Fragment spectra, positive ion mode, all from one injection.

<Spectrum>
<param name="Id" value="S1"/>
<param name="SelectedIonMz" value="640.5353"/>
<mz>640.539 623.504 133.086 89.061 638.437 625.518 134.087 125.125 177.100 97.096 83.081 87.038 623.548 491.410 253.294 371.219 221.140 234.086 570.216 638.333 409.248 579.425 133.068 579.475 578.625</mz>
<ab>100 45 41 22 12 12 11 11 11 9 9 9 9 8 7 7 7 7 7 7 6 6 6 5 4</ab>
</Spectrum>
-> Tentative composition C34H74NO9+. RT = 12.1 min

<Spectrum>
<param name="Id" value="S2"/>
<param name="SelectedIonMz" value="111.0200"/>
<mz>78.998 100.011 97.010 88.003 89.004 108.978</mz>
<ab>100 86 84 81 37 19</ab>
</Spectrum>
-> Tentative composition C2H8O3P+. This scan alone may not settle the call. Some main peaks are unassigned, so the spectrum may be mixed. RT = 12.1 min

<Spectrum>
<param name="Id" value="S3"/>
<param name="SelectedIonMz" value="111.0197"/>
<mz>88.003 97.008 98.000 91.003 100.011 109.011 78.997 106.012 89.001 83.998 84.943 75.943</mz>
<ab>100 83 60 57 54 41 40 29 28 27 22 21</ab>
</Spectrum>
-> Tentative composition C2H8O3P+. This scan alone may not settle the call. Some main peaks are unassigned, so the spectrum may be mixed. RT = 12.1 min

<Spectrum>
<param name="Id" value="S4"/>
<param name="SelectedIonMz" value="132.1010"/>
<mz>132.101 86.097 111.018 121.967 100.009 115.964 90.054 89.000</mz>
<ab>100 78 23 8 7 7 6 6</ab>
<annotation>"C6H14NO2+ precursor" "C5H12N+ (loss of CH2O2)" "" "" "" "" "C3H8NO2+ (loss of C3H6)" ""</annotation>
</Spectrum>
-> Tentatively Leucine, CC(C)CC(N)C(=O)O or a related isomer (C6H13NO2, [M+H]+). Class: Carboxylic acids and derivatives. This scan alone may not settle the call. RT = 12.2 min.
Ranked candidates for C6H13NO2 [M+H]+: 58% Leucine, CC(C)CC(N)C(=O)O; 8% Isoleucine, CCC(C)C(N)C(=O)O; 34% something else

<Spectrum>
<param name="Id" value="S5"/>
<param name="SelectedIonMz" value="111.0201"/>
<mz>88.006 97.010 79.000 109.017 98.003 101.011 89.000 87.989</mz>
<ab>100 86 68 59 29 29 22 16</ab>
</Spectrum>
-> Tentative composition C2H8O3P+. This scan alone may not settle the call. Some main peaks are unassigned, so the spectrum may be mixed. RT = 12.2 min

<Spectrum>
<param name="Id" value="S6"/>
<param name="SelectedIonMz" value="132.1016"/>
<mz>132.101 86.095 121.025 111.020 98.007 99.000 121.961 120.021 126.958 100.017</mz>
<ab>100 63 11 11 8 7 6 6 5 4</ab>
<annotation>"C6H14NO2+ precursor" "C5H12N+ (loss of CH2O2)" "" "" "" "" "" "" "" ""</annotation>
</Spectrum>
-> Tentatively Leucine, CC(C)CC(N)C(=O)O or a related isomer (C6H13NO2, [M+H]+). Class: Carboxylic acids and derivatives. RT = 12.2 min.
Ranked candidates for C6H13NO2 [M+H]+: 60% Leucine, CC(C)CC(N)C(=O)O; 8% Isoleucine, CCC(C)C(N)C(=O)O; 32% something else

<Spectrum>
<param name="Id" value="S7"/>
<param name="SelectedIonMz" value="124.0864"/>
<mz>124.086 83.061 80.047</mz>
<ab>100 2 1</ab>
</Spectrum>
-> Tentative composition C6H10N3+. This scan alone may not settle the call. RT = 12.2 min

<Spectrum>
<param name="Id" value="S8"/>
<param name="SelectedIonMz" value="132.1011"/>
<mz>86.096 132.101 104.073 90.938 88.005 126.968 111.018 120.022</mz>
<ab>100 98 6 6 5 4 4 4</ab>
<annotation>"C5H12N+ (loss of CH2O2)" "C6H14NO2+ precursor" "" "" "" "" "" ""</annotation>
</Spectrum>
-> Tentatively Leucine, CC(C)CC(N)C(=O)O or a related isomer (C6H13NO2, [M+H]+). Class: Carboxylic acids and derivatives. RT = 12.2 min.
Ranked candidates for C6H13NO2 [M+H]+: 50% Leucine, CC(C)CC(N)C(=O)O; 7% Isoleucine, CCC(C)C(N)C(=O)O; 43% something else

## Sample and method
Organism or sample type: Mus musculus
Mass spectrometer: maXis
Health: autism spectrum disorder model
Title: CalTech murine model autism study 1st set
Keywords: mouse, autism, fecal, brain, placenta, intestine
